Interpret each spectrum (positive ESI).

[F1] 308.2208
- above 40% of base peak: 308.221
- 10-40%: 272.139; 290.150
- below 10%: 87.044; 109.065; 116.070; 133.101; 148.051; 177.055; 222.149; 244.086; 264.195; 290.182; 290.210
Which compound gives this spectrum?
The ion is C18H30NO3+. A better scan would help confirm this. Observed at 199 s.

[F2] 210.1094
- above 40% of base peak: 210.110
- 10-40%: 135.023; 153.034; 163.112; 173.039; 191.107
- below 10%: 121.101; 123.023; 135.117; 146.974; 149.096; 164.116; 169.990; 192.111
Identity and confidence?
The ion is C9H17NNaO3+. Another ion of the same compound would help confirm this. Observed at 198 s.

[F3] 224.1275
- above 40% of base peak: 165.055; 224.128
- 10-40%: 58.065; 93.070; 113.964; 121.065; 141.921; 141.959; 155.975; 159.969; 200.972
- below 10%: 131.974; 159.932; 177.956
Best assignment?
Losses from the precursor: C3H9N to 165.055. The ion is C12H18NO3+. A better scan would help confirm this. Observed at 201 s.

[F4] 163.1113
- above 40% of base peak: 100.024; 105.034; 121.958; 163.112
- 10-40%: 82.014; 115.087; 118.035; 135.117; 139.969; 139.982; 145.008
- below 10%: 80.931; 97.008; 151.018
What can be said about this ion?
Losses from the precursor: CO to 135.117. The ion is C11H15O+. Possibly formed in the source. Much of the strong signal is not assigned to this ion. Observed at 200 s.

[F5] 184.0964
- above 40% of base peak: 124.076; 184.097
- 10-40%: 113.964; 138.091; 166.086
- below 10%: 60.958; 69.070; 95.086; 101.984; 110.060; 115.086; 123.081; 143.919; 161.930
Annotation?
Losses from the precursor: H2O to 166.086, CH2O2 to 138.091, C2H4O2 to 124.076. C9H14NO3+; most likely C9H13NO3 as [M+H]+. No structure assigned. Estimated probability 0.87. Observed at 200 s.

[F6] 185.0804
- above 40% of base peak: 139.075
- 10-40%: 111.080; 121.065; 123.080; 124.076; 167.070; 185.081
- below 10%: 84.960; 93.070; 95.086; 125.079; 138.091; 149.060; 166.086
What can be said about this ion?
Losses from the precursor: H2O to 167.070, CH2O2 to 139.075, CH2O2 + H2O to 121.065, C2H2O3 to 111.080. Assigned ions: 167.070 C9H11O3+, 139.075 C8H11O2+, 123.080 C8H11O+, 121.065 C8H9O+, 111.080 C7H11O+, 95.086 C7H11+. C9H13O4+; most likely C9H12O4 as [M+H]+. No structure assigned. Estimated probability 0.82. Observed at 199 s.

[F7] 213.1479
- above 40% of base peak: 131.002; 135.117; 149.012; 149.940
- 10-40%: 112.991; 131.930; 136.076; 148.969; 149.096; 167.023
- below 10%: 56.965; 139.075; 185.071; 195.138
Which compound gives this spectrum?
Fragments: 149.096 C10H13O+, 135.117 C10H15+. C12H21O3+; most likely C12H20O3 as [M+H]+. No structure assigned. Much of the strong signal is not assigned to this ion. Observed at 200 s.

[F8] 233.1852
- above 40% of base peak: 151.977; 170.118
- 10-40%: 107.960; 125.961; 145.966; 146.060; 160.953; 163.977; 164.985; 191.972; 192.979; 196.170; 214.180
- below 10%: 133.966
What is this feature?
Ion formula probably C11H25N2O3+. Another ion of the same compound would help confirm this. Much of the strong signal is not assigned to this ion. Observed at 199 s.

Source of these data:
Species: Equus quagga boehmi
Mass spectrometer: Q Exactive
Preparation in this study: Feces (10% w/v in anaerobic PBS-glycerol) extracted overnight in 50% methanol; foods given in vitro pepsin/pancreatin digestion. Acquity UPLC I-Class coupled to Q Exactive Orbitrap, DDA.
Extract: 50% methanol
Material: feces
Method: LC-MS/MS, Q Exactive, DDA
Title: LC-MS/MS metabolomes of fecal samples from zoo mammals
